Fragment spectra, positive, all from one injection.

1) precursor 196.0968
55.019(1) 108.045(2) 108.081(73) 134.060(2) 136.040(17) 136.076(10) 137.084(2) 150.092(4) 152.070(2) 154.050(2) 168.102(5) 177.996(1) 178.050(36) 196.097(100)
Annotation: Ion C10H14NO3+, likely [M+H]+ of C10H13NO3; structure open. Eluted at 173 s.
Possible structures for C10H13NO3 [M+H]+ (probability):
  3-(5-formyl-2,4-dimethyl-1H-pyrrol-3-yl)propanoic acid, Cc1[nH]c(C=O)c(C)c1CCC(=O)O: 0.47
  3-(2-formyl-4,5-dimethyl-1H-pyrrol-3-yl)propanoic acid, Cc1[nH]c(C=O)c(CCC(=O)O)c1C: 0.04
  3-(4-ethyl-5-formyl-1H-pyrrol-3-yl)propanoic acid, CCc1c(CCC(=O)O)c[nH]c1C=O: 0.03
  3-(3-formyl-2,4-dimethylpyrrol-1-yl)propanoic acid, Cc1cn(CCC(=O)O)c(C)c1C=O: 0.03
  not listed: 0.43
Peak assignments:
  m/z 108.081 C7H10N+ (loss of C3H4O3)
  m/z 136.040 C7H6NO2+ (loss of C3H8O)
  m/z 136.076 C8H10NO+ (loss of C2H4O2)
  m/z 150.092 C9H12NO+ (loss of CH2O2)
  m/z 168.102 C9H14NO2+ (loss of CO)
  m/z 196.097 C10H14NO3+ (precursor)

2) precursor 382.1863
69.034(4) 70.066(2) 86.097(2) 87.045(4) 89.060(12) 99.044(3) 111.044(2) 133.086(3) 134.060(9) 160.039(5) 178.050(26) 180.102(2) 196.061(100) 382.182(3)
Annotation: Tentative composition C19H28NO7+. Eluted at 175 s.
Peak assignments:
  m/z 69.034 C4H5O+
  m/z 89.060 C4H9O2+
  m/z 134.060 C8H8NO+
  m/z 160.039 C9H6NO2+
  m/z 178.050 C9H8NO3+
  m/z 196.061 C9H10NO4+
  m/z 382.182 C19H28NO7+ (precursor)

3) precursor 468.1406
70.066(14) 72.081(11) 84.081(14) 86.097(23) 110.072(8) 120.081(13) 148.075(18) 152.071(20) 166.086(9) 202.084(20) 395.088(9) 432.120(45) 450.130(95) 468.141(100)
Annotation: Neutral losses: H2O to 450.130, 2 H2O to 432.120. Formula candidates: C23H22N3O8+ 0.66. Top candidate: [M+H]+ of C23H21N3O8. If C23H22N3O8+: main product ions: 450.130 C23H20N3O7+, 432.120 C23H18N3O6+, 395.088 C20H15N2O7+, 166.086 C9H12NO2+, 152.071 C8H10NO2+, 148.075 C9H10NO+, 120.081 C8H10N+, 110.072 C5H8N3+, 86.097 C5H12N+, 84.081 C5H10N+, 72.081 C4H10N+, 70.066 C4H8N+. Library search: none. Eluted at 176 s.

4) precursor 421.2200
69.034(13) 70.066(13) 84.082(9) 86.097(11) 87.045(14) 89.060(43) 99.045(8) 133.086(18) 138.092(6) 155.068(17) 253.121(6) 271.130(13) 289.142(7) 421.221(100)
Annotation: Small ions: 138.092 C8H12NO+, 133.086 C6H13O3+, 99.045 C5H7O2+, 89.060 C4H9O2+, 87.045 C4H7O2+, 86.097 C5H12N+, 70.066 C4H8N+, 69.034 C4H5O+. Possible markers: 133.086 (polyethylene glycol unit), 89.060 (polyethylene glycol unit), 86.097 (leucine or isoleucine immonium). No confident formula. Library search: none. Eluted at 178 s.

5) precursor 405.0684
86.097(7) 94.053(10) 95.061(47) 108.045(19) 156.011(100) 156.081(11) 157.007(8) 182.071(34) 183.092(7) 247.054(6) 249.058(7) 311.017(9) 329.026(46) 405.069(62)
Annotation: [M+H]+ of C17H16N4O4S2, probably Nc1ccc(S(=O)(=O)Nc2ccc(S(=O)(=O)Nc3ccccn3)cc2)cc1. Class: Benzene and substituted derivatives. Eluted at 182 s.
Possible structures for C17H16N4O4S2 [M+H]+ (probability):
  Nc1ccc(S(=O)(=O)Nc2ccc(S(=O)(=O)Nc3ccccn3)cc2)cc1: 0.75
  not listed: 0.25
Peak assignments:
  m/z 94.053 C5H6N2+•
  m/z 95.061 C5H7N2+ (*Nc1ccccn1)
  m/z 108.045 C6H6NO+
  m/z 156.011 C6H6NO2S+ (*S(=O)(=O)c1ccc(N)cc1)
  m/z 156.081 C11H10N+
  m/z 157.007 C5H5N2O2S+ (*S(=O)(=O)Nc1ccccn1)
  m/z 182.071 C11H8N3+
  m/z 249.058 C13H13O3S+
  m/z 311.017 C12H11N2O4S2+ (*S(=O)(=O)c1ccc(NS(=O)(=O)c2ccc(N)cc2)cc1)
  m/z 405.069 C17H17N4O4S2+ (precursor)

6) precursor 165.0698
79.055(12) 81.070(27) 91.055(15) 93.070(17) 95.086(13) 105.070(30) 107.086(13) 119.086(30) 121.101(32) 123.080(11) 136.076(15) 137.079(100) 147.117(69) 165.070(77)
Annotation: Tentative composition C13H9+. Eluted at 182 s.

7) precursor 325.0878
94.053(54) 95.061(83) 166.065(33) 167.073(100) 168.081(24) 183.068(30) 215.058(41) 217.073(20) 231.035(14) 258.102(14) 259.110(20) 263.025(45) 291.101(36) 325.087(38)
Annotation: Neutral losses: H2S to 291.101. Small ions: 95.061 C5H7N2+. No confident formula. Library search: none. Eluted at 182 s.

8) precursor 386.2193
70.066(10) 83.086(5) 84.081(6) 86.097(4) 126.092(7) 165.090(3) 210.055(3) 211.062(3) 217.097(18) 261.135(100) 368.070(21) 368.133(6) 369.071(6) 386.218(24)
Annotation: Small ions: 126.092 C7H12NO+, 84.081 C5H10N+, 83.086 C6H11+, 70.066 C4H8N+. No confident formula. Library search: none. Eluted at 184 s.

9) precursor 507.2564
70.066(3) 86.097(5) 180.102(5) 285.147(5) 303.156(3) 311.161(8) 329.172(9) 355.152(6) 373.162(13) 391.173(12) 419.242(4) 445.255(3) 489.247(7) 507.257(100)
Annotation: Neutral losses: H2O to 489.247. Small ions: 86.097 C5H12N+, 70.066 C4H8N+. Possible markers: 86.097 (leucine or isoleucine immonium), 70.066 (proline immonium). No confident formula. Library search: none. Eluted at 184 s.

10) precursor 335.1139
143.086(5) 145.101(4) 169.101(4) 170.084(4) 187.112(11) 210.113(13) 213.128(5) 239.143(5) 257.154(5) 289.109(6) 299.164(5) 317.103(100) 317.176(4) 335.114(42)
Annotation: Neutral losses: H2O to 317.103. Formula candidates: C18H15N4O3+ 0.70. Top candidate: [M+H]+ of C18H14N4O3. If C18H15N4O3+: fragment formulas: 317.103 C18H13N4O2+, 289.109 C17H13N4O+, 143.086 C11H11+. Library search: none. Eluted at 184 s.

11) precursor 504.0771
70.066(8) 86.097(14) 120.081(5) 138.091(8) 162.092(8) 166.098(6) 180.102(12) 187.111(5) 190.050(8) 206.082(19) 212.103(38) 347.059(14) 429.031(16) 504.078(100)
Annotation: Ion C22H19N5NaO4S2+, likely [M+Na]+ of C22H19N5O4S2; structure open. Another ion of the same compound would help confirm this. Eluted at 184 s.
Peak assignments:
  m/z 70.066 C4H8N+
  m/z 120.081 C8H10N+
  m/z 138.091 C8H12NO+
  m/z 162.092 C10H12NO+
  m/z 166.098 C8H12N3O+
  m/z 180.102 C10H14NO2+
  m/z 187.111 C13H15O+
  m/z 206.082 C11H12NO3+
  m/z 347.059 C16H12N4NaO2S+
  m/z 504.078 C22H19N5NaO4S2+ (precursor)

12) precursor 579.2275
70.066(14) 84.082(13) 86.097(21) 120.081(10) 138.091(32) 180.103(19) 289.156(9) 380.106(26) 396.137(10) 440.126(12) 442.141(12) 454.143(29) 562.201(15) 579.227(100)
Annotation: Neutral losses: NH3 to 562.201. Small ions: 138.091 C8H12NO+, 120.081 C8H10N+, 86.097 C5H12N+. Possible markers: 120.081 (phenylalanine immonium), 86.097 (leucine or isoleucine immonium). Formula candidates: C30H35N4O6S+ 0.24. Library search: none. Eluted at 187 s.

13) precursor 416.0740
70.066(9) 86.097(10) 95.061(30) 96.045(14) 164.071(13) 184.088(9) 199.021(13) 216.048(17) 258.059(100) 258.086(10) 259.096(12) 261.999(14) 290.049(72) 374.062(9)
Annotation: Small ions: 96.045 C5H6NO+, 95.061 C5H7N2+, 86.097 C5H12N+, 70.066 C4H8N+. No confident formula. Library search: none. Eluted at 188 s.

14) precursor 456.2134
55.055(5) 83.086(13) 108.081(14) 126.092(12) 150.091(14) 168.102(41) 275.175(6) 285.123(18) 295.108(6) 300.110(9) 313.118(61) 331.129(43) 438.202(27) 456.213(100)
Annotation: Ion C24H30N3O6+, likely [M+H]+ of C24H29N3O6; structure open. Eluted at 190 s.
Peak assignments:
  m/z 55.055 C4H7+
  m/z 83.086 C6H11+
  m/z 108.081 C7H10N+
  m/z 126.092 C7H12NO+
  m/z 150.091 C9H12NO+
  m/z 168.102 C9H14NO2+
  m/z 275.175 C16H23N2O2+
  m/z 285.123 C16H17N2O3+
  m/z 295.108 C17H15N2O3+
  m/z 300.110 C16H16N2O4+•
  m/z 313.118 C17H17N2O4+
  m/z 331.129 C17H19N2O5+
  m/z 438.202 C24H28N3O5+ (loss of H2O)
  m/z 456.213 C24H30N3O6+ (precursor)

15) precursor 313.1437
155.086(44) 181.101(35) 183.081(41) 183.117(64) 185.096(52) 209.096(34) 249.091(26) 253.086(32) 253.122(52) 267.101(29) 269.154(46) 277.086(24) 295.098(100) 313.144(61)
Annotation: Ion formula C19H21O4+; adduct and structure open. Eluted at 191 s.
Peak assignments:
  m/z 155.086 C12H11+
  m/z 181.101 C14H13+
  m/z 183.081 C13H11O+
  m/z 183.117 C14H15+
  m/z 185.096 C13H13O+
  m/z 209.096 C15H13O+
  m/z 249.091 C17H13O2+ (loss of C2H8O2)
  m/z 253.086 C16H13O3+ (loss of C3H8O)
  m/z 253.122 C17H17O2+ (loss of C2H4O2)
  m/z 267.101 C17H15O3+ (loss of C2H6O)
  m/z 269.154 C18H21O2+ (loss of CO2)
  m/z 313.144 C19H21O4+ (precursor)

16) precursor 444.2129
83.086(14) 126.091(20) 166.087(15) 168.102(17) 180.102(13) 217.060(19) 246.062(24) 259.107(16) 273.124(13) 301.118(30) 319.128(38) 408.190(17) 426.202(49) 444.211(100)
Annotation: Neutral losses: H2O to 426.202. Small ions: 126.091 C7H12NO+, 83.086 C6H11+. No confident formula. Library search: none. Eluted at 192 s.

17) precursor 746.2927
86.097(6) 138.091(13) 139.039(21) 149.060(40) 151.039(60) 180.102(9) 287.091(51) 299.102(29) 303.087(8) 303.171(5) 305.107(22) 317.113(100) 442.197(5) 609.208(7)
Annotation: Small ions: 139.039 C7H7O3+, 138.091 C8H12NO+, 86.097 C5H12N+. No confident formula. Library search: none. Eluted at 192 s.

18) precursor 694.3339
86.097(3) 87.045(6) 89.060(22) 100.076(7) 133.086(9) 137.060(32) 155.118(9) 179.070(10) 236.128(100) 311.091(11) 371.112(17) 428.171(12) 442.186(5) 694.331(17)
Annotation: Small ions: 155.118 C8H15N2O+, 133.086 C6H13O3+, 100.076 C5H10NO+, 89.060 C4H9O2+, 87.045 C4H7O2+. Possible markers: 89.060 (polyethylene glycol unit). No confident formula. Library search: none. Eluted at 193 s.

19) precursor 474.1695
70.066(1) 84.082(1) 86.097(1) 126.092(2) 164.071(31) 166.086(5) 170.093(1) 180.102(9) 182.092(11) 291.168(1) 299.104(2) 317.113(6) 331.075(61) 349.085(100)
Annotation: Formula candidates: C23H28N3O6S+ 0.65. Top candidate: [M+H]+ of C23H27N3O6S. If C23H28N3O6S+: peaks explained: 349.085 C16H17N2O5S+, 331.075 C16H15N2O4S+, 317.113 C16H17N2O5+, 182.092 C8H12N3O2+, 180.102 C10H14NO2+, 166.086 C9H12NO2+, 164.071 C9H10NO2+. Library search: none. Eluted at 194 s.

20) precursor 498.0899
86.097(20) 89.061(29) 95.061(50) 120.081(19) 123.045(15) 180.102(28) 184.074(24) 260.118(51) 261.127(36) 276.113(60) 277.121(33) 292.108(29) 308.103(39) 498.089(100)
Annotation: Small ions: 123.045 C7H7O2+, 120.081 C8H10N+, 95.061 C5H7N2+, 86.097 C5H12N+. Possible markers: 120.081 (phenylalanine immonium). No confident formula. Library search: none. Eluted at 196 s.

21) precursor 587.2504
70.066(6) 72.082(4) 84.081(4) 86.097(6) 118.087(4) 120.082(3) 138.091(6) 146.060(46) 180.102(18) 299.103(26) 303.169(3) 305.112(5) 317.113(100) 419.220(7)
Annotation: Small ions: 138.091 C8H12NO+, 86.097 C5H12N+, 70.066 C4H8N+. No confident formula. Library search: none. Eluted at 197 s.

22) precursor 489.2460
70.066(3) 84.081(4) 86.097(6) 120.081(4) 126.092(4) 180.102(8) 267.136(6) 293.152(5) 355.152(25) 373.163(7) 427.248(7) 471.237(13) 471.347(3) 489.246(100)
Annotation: Neutral losses: H2O to 471.237. Small ions: 126.092 C7H12NO+, 120.081 C8H10N+, 86.097 C5H12N+, 84.081 C5H10N+, 70.066 C4H8N+. Possible markers: 86.097 (leucine or isoleucine immonium), 84.081 (lysine or pipecolate immonium). No confident formula. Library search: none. Eluted at 198 s.

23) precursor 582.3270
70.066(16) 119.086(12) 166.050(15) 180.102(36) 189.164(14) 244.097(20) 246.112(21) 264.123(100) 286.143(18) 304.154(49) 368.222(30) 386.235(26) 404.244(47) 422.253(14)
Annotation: Tentative composition C30H48NO10+. Eluted at 202 s.
Peak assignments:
  m/z 70.066 C4H8N+
  m/z 119.086 C9H11+
  m/z 166.050 C8H8NO3+
  m/z 180.102 C10H14NO2+
  m/z 189.164 C14H21+
  m/z 244.097 C14H14NO3+
  m/z 246.112 C14H16NO3+
  m/z 264.123 C14H18NO4+
  m/z 286.143 C17H20NO3+
  m/z 304.154 C17H22NO4+
  m/z 386.235 C23H32NO4+
  m/z 404.244 C23H34NO5+
  m/z 422.253 C23H36NO6+

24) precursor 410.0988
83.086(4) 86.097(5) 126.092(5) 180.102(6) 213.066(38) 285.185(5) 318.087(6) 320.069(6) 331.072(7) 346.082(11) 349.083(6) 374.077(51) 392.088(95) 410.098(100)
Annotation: Tentative composition C20H16N3O7+. Eluted at 202 s.
Peak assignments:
  m/z 213.066 C12H9N2O2+
  m/z 318.087 C18H12N3O3+ (loss of C2H4O4)
  m/z 331.072 C19H11N2O4+ (loss of CH5NO3)
  m/z 346.082 C19H12N3O4+ (loss of CH2O2 + H2O)
  m/z 349.083 C19H13N2O5+ (loss of CH3NO2)
  m/z 374.077 C20H12N3O5+ (loss of 2 H2O)
  m/z 392.088 C20H14N3O6+ (loss of H2O)
  m/z 410.098 C20H16N3O7+ (precursor)

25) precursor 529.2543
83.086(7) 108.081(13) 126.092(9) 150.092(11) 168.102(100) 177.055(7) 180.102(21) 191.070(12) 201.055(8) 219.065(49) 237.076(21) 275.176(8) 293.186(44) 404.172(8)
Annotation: Small ions: 150.092 C9H12NO+, 126.092 C7H12NO+, 108.081 C7H10N+. Formula candidates: C28H37N2O8+ 0.37. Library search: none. Eluted at 202 s.

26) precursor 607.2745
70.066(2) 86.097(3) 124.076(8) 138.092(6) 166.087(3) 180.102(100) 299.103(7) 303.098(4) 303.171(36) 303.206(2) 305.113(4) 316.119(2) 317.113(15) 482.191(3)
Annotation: Tentative composition C31H43O12+. This spectrum alone may not be enough to confirm it. Much of the strong signal is not assigned to this ion. Eluted at 203 s.

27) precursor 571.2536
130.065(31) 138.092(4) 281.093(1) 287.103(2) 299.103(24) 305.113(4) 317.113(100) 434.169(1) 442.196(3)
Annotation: Ion C32H35N4O6+, likely [M+H]+ of C32H34N4O6; structure open. Eluted at 204 s.
Peak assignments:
  m/z 130.065 C9H8N+
  m/z 299.103 C16H15N2O4+
  m/z 317.113 C16H17N2O5+

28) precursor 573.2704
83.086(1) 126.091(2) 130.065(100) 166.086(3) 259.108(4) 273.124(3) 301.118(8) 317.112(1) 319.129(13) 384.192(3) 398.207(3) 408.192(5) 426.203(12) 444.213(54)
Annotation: Tentative composition C32H37N4O6+. Eluted at 207 s.
Peak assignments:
  m/z 130.065 C9H8N+
  m/z 301.118 C16H17N2O4+
  m/z 319.129 C16H19N2O5+
  m/z 408.192 C23H26N3O4+
  m/z 426.203 C23H28N3O5+
  m/z 444.213 C23H30N3O6+

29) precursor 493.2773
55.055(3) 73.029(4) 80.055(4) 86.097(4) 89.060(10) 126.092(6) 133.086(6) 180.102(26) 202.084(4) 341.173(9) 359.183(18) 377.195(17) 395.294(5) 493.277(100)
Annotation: Small ions: 133.086 C6H13O3+, 126.092 C7H12NO+, 89.060 C4H9O2+, 86.097 C5H12N+, 73.029 C3H5O2+. Possible markers: 133.086 (polyethylene glycol unit), 89.060 (polyethylene glycol unit). No confident formula. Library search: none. Eluted at 207 s.

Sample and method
Source: Homo sapiens
Acquired on: Q Exactive
This injection: treatment: anti-inflammatory diet; method: C18 reverse phase, ESI positive, Q Exactive; time: visit T3; material: feces; clinical group: rheumatoid arthritis; extract: methanol-water (1:1)
Title: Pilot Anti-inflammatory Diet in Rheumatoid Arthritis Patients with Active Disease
Keywords: rheumatoid arthritis, diet
